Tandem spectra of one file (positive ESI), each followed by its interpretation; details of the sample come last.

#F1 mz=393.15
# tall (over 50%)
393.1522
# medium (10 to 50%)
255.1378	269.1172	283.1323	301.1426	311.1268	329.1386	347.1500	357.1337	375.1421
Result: Probably not a sample metabolite as such: calcium adduct ion, CaC15H31NO6S+. RT = 4.8 min

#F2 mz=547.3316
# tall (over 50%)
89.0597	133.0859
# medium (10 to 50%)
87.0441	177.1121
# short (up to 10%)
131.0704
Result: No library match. No formula scored well. Fragments with one fitting formula: 133.0859 C6H13O3+, 89.0597 C4H9O2+, 87.0441 C4H7O2+. Often a marker: 133.0859 (polyethylene glycol unit), 89.0597 (polyethylene glycol unit); isomers are possible. RT = 4.5 min

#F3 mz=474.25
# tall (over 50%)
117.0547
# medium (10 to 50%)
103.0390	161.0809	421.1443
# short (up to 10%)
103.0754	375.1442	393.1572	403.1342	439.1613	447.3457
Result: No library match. No formula scored well. Fragments with one fitting formula: 117.0547 C5H9O3+, 103.0754 C5H11O2+, 103.0390 C4H7O3+. RT = 4.8 min

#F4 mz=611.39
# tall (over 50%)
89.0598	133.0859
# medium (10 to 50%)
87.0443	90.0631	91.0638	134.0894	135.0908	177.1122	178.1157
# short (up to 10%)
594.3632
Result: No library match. No formula scored well. Fragments with one fitting formula: 133.0859 C6H13O3+, 89.0598 C4H9O2+, 87.0443 C4H7O2+. Often a marker: 133.0859 (polyethylene glycol unit), 89.0598 (polyethylene glycol unit); isomers are possible. RT = 4.6 min

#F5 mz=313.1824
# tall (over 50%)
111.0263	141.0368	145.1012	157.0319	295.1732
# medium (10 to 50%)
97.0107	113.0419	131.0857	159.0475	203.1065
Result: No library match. No formula scored well. RT = 4.5 min

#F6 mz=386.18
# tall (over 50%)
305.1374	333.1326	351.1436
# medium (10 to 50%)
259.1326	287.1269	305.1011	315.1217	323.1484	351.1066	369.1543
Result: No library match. No formula scored well. RT = 4.6 min

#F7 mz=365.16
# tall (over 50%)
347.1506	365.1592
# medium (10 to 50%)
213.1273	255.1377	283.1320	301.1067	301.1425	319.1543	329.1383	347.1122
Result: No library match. No formula scored well. RT = 4.6 min

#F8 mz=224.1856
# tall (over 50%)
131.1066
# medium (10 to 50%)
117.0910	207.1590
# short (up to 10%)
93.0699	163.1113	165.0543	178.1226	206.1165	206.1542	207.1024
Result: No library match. No formula scored well. RT = 4.7 min

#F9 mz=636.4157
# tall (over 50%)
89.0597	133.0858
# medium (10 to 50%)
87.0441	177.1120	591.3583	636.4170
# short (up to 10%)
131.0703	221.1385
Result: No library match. No formula scored well. Fragments with one fitting formula: 133.0858 C6H13O3+, 89.0597 C4H9O2+, 87.0441 C4H7O2+. Often a marker: 133.0858 (polyethylene glycol unit), 89.0597 (polyethylene glycol unit); isomers are possible. RT = 4.6 min

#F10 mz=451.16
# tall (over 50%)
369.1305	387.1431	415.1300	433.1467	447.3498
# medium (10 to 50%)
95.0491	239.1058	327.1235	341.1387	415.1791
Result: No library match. No formula scored well. Fragments with one fitting formula: 95.0491 C6H7O+. RT = 4.5 min

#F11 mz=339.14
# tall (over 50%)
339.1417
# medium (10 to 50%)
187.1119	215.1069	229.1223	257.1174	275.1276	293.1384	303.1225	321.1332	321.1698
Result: Probably not a sample metabolite as such: calcium adduct ion, CaC17H28O2Cl+. RT = 4.7 min

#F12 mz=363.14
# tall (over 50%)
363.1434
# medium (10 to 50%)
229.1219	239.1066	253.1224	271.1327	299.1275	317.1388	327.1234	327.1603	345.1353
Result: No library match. No formula scored well. RT = 4.6 min

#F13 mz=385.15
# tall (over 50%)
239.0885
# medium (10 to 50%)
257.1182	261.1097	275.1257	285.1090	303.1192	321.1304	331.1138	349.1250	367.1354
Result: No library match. No formula scored well. RT = 4.4 min

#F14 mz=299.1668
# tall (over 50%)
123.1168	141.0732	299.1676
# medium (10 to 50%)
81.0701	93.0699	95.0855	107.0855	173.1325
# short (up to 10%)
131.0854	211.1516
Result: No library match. No formula scored well. Fragments with one fitting formula: 123.1168 C9H15+, 107.0855 C8H11+, 95.0855 C7H11+, 93.0699 C7H9+, 81.0701 C6H9+. RT = 4.4 min

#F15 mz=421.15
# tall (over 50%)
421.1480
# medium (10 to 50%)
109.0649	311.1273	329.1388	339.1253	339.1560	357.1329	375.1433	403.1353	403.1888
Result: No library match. No formula scored well. Fragments with one fitting formula: 109.0649 C7H9O+. RT = 4.4 min

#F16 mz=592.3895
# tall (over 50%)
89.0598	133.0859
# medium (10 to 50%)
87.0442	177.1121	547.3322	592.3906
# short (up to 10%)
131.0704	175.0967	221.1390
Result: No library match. No formula scored well. Fragments with one fitting formula: 133.0859 C6H13O3+, 89.0598 C4H9O2+, 87.0442 C4H7O2+. Often a marker: 133.0859 (polyethylene glycol unit), 89.0598 (polyethylene glycol unit); isomers are possible. RT = 4.5 min

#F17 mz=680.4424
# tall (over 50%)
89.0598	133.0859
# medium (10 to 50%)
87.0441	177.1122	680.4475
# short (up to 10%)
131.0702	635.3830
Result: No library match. No formula scored well. Fragments with one fitting formula: 133.0859 C6H13O3+, 89.0598 C4H9O2+, 87.0441 C4H7O2+. Often a marker: 133.0859 (polyethylene glycol unit), 89.0598 (polyethylene glycol unit); isomers are possible. RT = 4.8 min

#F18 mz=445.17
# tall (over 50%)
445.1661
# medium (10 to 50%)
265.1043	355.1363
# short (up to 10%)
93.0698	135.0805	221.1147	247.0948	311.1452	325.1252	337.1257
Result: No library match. No formula scored well. Fragments with one fitting formula: 135.0805 C9H11O+, 93.0698 C7H9+. RT = 4.4 min

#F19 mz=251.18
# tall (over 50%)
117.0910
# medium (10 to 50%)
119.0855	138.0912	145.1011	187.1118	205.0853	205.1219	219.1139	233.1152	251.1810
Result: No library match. No formula scored well. Fragments with one fitting formula: 145.1011 C11H13+, 119.0855 C9H11+, 117.0910 C6H13O2+. RT = 4.7 min

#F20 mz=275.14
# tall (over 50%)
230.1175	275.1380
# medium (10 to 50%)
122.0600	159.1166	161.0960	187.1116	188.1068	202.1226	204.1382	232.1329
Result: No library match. No formula scored well. Fragments with one fitting formula: 159.1166 C12H15+, 122.0600 C7H8NO+. RT = 4.3 min

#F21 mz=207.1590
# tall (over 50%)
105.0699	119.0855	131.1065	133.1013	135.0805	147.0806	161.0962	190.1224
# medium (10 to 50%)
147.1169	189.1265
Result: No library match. No formula scored well. RT = 4.7 min

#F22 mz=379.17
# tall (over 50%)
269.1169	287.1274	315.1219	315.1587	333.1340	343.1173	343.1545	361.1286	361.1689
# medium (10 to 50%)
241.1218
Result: Probably not a sample metabolite as such: calcium adduct ion, CaC15H33NO5S+. RT = 4.4 min

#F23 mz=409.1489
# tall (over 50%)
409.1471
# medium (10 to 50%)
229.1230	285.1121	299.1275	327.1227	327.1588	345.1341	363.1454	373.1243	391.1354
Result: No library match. No formula scored well. RT = 4.5 min

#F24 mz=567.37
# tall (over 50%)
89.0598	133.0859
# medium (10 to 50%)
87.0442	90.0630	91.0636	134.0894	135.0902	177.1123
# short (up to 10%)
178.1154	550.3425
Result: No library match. No formula scored well. Fragments with one fitting formula: 133.0859 C6H13O3+, 89.0598 C4H9O2+, 87.0442 C4H7O2+. Often a marker: 133.0859 (polyethylene glycol unit), 89.0598 (polyethylene glycol unit); isomers are possible. RT = 4.5 min

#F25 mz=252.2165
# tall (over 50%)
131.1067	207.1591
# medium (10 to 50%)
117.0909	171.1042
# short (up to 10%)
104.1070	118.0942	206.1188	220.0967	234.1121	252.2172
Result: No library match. No formula scored well. Fragments with one fitting formula: 104.1070 C5H14NO+. RT = 4.6 min

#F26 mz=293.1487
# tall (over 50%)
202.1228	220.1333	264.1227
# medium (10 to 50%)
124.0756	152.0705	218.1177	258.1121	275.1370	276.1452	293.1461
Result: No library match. No formula scored well. Fragments with one fitting formula: 152.0705 C8H10NO2+, 124.0756 C7H10NO+. RT = 4.3 min

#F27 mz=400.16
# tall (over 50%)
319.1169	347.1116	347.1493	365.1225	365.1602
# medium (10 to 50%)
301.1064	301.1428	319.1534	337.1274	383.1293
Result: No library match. No formula scored well. RT = 4.4 min

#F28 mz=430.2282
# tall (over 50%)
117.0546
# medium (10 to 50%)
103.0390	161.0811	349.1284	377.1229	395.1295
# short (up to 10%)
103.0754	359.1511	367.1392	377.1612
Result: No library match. No formula scored well. Fragments with one fitting formula: 161.0811 C7H13O4+, 117.0546 C5H9O3+, 103.0754 C5H11O2+, 103.0390 C4H7O3+. RT = 4.5 min

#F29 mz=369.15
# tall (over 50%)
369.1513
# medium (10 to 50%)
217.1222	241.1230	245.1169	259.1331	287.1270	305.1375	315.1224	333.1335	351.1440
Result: Probably not a sample metabolite as such: calcium adduct ion, CaC13H31NO6S+. RT = 4.4 min

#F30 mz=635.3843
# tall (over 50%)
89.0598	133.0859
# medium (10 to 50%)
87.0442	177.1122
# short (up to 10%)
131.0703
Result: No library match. No formula scored well. Fragments with one fitting formula: 133.0859 C6H13O3+, 131.0703 C6H11O3+, 89.0598 C4H9O2+, 87.0442 C4H7O2+. Often a marker: 133.0859 (polyethylene glycol unit), 89.0598 (polyethylene glycol unit); isomers are possible. RT = 4.8 min

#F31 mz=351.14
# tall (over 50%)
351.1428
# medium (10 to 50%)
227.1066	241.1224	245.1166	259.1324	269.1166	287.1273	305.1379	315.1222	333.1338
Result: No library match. No formula scored well. RT = 4.7 min

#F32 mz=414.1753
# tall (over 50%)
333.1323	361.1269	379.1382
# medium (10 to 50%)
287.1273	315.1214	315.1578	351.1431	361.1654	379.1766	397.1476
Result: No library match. No formula scored well. RT = 4.7 min

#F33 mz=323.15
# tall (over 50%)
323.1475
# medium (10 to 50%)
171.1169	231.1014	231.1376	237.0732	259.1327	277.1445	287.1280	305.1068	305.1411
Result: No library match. No formula scored well. Fragments with one fitting formula: 171.1169 C13H15+. RT = 4.4 min

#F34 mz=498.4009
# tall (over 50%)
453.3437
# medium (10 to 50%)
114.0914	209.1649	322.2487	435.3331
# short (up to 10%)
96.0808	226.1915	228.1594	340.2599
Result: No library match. No formula scored well. Fragments with one fitting formula: 114.0914 C6H12NO+, 96.0808 C6H10N+. RT = 4.5 min

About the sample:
Source given for the study: environmental samples
MS platform: Q Exactive
Material: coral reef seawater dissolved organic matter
Extract: PPL solid phase extraction
Setting: coral reef
Title: Coral Reef DOM - HRAMP
Accession: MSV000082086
